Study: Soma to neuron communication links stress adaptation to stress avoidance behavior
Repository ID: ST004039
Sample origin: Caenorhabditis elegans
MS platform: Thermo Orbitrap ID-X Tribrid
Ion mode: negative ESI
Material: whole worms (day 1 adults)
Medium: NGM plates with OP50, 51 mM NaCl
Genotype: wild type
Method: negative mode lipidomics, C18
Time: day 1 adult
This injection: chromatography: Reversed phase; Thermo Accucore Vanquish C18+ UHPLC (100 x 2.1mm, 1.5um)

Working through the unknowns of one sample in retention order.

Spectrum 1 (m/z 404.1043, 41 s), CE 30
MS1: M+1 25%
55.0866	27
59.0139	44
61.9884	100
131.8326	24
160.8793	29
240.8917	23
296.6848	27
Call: Ranked ion formulas (unconfirmed): C12H22NO14- (score 0.30, explains 40%).

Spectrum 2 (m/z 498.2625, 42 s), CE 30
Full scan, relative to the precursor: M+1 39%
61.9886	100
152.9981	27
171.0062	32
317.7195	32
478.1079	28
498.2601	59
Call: Best ion formula, uncertain: C25H41NO7P-. The call may need more than this one scan.
Peak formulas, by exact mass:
- 498.2601 precursor
- 171.0062 C3H8O6P-

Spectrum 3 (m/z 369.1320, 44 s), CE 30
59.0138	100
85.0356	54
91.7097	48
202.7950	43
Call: Best ion formula, uncertain: C15H26ClO8-. Another ion of the same compound would help confirm this. Much of the strong signal is not assigned to this ion. The spectrum may be mixed.
